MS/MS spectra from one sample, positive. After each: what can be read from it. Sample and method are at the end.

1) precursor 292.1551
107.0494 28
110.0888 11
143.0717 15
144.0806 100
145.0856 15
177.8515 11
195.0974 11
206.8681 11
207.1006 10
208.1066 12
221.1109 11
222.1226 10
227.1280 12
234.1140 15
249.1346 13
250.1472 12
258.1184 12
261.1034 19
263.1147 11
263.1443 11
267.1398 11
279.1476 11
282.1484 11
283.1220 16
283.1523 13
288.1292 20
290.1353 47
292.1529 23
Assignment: Tentative composition C16H22NO4+. Observed at 5.7 min.

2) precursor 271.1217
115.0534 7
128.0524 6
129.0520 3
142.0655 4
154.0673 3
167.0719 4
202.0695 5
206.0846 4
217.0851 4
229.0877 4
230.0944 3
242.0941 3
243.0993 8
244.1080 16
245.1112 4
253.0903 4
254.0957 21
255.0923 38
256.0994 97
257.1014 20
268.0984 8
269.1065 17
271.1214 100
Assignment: Likely formula C19H14N2 ([M+H]+, ion C19H15N2+). Confidence 0.87. Observed at 5.2 min.
Candidates for C19H14N2 [M+H]+, with the chance of each: 6,13-dihydro-5H-indolo[3,2-c]acridine, c1ccc2nc3c(cc2c1)CCc1c-3[nH]c2ccccc12 (0.10); C1=Cc2c([nH]c3ccccc23)Cc2c1[nH]c1ccccc21 (0.03); other (0.87)
Peak assignments: 271.1214 C19H15N2+ precursor; 256.0994 C18H12N2+•; 255.0923 C18H11N2+; 254.0957 C19H12N+; 142.0655 C10H8N+; 115.0534 C9H7+

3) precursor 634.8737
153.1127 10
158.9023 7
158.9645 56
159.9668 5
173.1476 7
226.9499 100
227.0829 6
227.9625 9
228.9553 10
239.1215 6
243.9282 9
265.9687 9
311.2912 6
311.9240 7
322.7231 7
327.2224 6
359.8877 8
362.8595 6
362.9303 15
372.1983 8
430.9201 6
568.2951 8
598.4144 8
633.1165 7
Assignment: Reads as inorganic or metal-containing ion. Confidence 0.65. Observed at 13.2 min.

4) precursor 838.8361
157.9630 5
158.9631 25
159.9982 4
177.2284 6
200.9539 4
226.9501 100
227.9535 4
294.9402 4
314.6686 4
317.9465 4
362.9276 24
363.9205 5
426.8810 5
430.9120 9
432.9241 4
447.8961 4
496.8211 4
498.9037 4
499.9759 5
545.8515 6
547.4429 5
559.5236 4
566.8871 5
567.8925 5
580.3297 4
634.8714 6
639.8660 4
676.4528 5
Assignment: Probably not a sample metabolite as such: salt cluster ion, C12H8O20F6Na11+. Confidence 0.89. Observed at 13.4 min.

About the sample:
Sample origin: Psychotria hoffmannseggiana
Acquired on: impact
Preparation in this study: Plant extracts analysed at 10x, 20x or 100x dilution by LC-MS/MS on a Bruker impact QTOF.
Study design: Leaf extracts of several Rubiaceae species (Psychotria, Palicourea, Coussarea) were profiled by LC-MS for metabolite comparison across species. Samples were run at different dilutions with several biological replicates per species.
Dose: 100x dilution
Material: plant extract
Study: Psychotria Plant Extracts
